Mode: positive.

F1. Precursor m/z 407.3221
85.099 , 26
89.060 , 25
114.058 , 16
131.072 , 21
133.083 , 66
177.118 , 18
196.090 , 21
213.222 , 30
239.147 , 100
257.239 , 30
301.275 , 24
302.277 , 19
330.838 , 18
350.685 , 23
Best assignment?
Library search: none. No formula scored well. By mass alone: 89.060 C4H9O2+. Commonly read as 89.060 (polyethylene glycol unit), though other structures fit. Retention time: 401 s.

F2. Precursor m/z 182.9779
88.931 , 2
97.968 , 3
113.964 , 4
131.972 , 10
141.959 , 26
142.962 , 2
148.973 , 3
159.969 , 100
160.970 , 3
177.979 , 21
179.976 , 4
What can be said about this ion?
Likely inorganic or metal-containing ion. Confidence 0.80. Retention time: 601 s.

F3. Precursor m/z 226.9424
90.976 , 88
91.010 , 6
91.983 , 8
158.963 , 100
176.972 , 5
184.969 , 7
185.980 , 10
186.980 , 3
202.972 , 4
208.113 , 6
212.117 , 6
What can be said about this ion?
Likely inorganic or metal-containing ion. A better scan would help confirm this. Confidence 0.78. Retention time: 596 s.

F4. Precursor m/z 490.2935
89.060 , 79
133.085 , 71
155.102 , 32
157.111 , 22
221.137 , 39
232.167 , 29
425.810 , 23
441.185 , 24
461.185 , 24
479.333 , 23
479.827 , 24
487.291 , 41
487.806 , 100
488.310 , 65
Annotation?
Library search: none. No formula scored well. By mass alone: 89.060 C4H9O2+. Commonly read as 89.060 (polyethylene glycol unit), though other structures fit. Retention time: 390 s.

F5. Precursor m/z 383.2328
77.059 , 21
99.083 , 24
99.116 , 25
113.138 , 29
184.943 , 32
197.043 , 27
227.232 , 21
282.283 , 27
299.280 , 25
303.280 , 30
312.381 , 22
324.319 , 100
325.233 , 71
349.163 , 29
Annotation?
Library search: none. No formula scored well. By mass alone: 99.116 C7H15+, 77.059 C3H9O2+. Retention time: 390 s.

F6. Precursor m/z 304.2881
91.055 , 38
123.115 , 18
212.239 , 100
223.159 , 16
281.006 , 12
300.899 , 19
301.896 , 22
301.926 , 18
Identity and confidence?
Ion C17H38NO3+, likely [M+H]+ of C17H37NO3; structure open. A better scan would help confirm this. Confidence 0.72. Retention time: 345 s.
Possible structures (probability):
  CCCCCCCCCCCCCNCC(O)C(O)CO as [M+H]+ (in silico) 0.10
  2,3-dihydroxypropoxy-dodecyl-dimethylazanium, CCCCCCCCCCCC[N+](C)(C)OCC(O)CO as [M]+ 0.03
  other 0.87
Peak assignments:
  212.239 = C14H30N+ (C3H8O3 lost)
  91.055 = C7H7+

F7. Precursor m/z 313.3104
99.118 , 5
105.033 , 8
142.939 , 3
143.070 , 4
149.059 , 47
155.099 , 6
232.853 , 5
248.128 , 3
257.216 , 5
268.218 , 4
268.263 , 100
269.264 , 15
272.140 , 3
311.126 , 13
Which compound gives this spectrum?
Ion formula probably C20H41O2+. A better scan would help confirm this. Retention time: 323 s.

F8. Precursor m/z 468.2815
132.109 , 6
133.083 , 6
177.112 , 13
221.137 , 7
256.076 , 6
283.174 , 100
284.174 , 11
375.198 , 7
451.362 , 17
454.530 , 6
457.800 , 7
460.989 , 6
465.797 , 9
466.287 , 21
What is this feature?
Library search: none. Formula candidates: C21H42NO10+, score 0.08. Retention time: 393 s.

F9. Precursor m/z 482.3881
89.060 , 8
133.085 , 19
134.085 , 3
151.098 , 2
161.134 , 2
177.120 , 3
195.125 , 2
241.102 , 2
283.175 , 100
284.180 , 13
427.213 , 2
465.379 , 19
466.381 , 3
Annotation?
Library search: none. Formula candidates: C28H52NO5+, score 0.14. By mass alone: 89.060 C4H9O2+. Retention time: 414 s.

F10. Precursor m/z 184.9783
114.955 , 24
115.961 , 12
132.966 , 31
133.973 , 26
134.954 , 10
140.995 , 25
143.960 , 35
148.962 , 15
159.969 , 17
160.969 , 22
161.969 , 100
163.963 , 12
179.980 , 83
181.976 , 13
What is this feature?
Likely inorganic or metal-containing ion. Confidence 0.80. Retention time: 599 s.

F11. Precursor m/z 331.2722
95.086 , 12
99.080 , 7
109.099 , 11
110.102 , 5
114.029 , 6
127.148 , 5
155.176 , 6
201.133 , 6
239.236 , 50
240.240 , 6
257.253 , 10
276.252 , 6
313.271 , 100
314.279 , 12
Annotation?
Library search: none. No formula scored well. By mass alone: 127.148 C9H19+, 95.086 C7H11+. Retention time: 426 s.

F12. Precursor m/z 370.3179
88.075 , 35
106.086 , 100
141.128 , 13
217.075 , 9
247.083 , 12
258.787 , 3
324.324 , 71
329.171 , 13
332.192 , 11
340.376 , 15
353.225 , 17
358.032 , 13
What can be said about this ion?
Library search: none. No formula scored well. By mass alone: 106.086 C4H12NO2+, 88.075 C4H10NO+. Retention time: 410 s.

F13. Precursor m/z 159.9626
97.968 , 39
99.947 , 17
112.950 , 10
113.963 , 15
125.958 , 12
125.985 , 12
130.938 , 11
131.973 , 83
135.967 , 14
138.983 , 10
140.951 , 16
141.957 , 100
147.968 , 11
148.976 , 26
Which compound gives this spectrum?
Likely inorganic or metal-containing ion. Confidence 0.80. Retention time: 601 s.

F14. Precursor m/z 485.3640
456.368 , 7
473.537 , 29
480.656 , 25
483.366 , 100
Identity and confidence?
Ion formula probably C31H49O4+. This ion alone may not settle the call. Retention time: 474 s.

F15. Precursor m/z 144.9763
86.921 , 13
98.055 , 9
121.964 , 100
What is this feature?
Likely inorganic or metal-containing ion. A better scan would help confirm this. Confidence 0.77. Retention time: 537 s.

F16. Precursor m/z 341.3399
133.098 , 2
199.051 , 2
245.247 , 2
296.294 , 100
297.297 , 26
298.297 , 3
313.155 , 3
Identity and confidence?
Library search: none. No formula scored well. Retention time: 359 s.

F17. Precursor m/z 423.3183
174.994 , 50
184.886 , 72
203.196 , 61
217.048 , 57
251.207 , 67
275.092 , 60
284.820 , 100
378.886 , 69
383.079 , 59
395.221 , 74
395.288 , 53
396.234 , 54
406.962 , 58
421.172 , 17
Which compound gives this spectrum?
Ion formula probably C27H44NaO2+. This ion alone may not settle the call. Retention time: 489 s.

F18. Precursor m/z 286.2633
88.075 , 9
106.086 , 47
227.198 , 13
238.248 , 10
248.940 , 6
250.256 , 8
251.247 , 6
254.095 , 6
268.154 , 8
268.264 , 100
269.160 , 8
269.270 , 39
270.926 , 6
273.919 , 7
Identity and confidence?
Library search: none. No formula scored well. Retention time: 313 s.

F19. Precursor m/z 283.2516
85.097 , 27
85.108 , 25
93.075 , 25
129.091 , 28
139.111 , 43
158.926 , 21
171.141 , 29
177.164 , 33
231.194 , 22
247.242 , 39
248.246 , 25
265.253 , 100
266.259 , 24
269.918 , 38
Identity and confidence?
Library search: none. No formula scored well. Retention time: 384 s.

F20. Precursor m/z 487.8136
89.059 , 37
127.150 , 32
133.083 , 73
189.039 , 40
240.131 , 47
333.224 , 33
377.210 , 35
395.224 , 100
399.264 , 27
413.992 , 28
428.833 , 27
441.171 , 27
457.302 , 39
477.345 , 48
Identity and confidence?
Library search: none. No formula scored well. By mass alone: 89.059 C4H9O2+. Commonly read as 89.059 (polyethylene glycol unit), though other structures fit. Retention time: 391 s.

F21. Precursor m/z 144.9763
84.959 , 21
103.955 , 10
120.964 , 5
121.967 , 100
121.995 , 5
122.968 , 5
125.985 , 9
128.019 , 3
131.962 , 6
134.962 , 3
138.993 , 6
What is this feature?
Likely inorganic or metal-containing ion. A better scan would help confirm this. Confidence 0.55. Retention time: 598 s.

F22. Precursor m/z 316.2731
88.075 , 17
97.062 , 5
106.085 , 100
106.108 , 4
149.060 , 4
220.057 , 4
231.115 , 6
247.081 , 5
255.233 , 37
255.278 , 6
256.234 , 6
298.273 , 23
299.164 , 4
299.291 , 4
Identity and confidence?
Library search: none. No formula scored well. By mass alone: 106.085 C4H12NO2+, 88.075 C4H10NO+. Retention time: 356 s.

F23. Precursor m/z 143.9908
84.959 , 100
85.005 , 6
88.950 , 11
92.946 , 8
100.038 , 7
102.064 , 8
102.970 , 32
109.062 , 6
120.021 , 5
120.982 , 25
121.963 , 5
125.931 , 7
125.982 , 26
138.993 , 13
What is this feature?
Likely inorganic or metal-containing ion. Confidence 0.80. Retention time: 600 s.

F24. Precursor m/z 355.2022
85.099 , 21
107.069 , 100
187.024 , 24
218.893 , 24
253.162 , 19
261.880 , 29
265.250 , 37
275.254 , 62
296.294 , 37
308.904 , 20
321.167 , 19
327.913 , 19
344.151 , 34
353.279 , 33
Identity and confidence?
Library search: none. No formula scored well. By mass alone: 107.069 C4H11O3+. Retention time: 361 s.

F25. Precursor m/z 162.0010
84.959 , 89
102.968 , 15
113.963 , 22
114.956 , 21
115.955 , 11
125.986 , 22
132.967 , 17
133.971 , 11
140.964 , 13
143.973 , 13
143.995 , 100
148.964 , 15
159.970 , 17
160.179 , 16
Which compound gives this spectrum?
Likely inorganic or metal-containing ion. A better scan would help confirm this. Confidence 0.76. Retention time: 600 s.

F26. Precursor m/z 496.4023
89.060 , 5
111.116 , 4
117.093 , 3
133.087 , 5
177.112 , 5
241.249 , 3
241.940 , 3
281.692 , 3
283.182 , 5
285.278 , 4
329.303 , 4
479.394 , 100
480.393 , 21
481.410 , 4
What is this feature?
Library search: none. Formula candidates: C29H54NO5+, score 0.42. Retention time: 440 s.

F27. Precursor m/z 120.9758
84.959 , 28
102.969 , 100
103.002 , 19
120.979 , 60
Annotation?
Likely inorganic or metal-containing ion. A better scan would help confirm this. Confidence 0.74. Retention time: 302 s.

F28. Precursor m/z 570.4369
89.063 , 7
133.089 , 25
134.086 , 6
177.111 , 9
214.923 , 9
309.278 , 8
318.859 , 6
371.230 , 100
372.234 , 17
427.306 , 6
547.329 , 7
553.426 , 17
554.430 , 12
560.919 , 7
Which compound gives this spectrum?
Ion formula probably C32H60NO7+. Confidence 0.56. Retention time: 412 s.
Peak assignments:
  427.306 = C24H43O6+
  309.278 = C20H37O2+

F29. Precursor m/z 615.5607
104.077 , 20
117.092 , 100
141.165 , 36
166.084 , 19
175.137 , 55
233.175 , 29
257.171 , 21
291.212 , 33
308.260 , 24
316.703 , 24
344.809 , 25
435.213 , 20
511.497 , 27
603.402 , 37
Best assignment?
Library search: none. No formula scored well. By mass alone: 141.165 C10H21+. Retention time: 571 s.

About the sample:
Organism or sample type: Homo sapiens
MS platform: maXis
Sample metadata: extract: ethanol-water 1:1; method: C18 reverse phase, ESI positive, maXis; clinical group: healthy; material: facial skin swab
Dataset: Shiseido skin samples
Tags: skin, beauty products
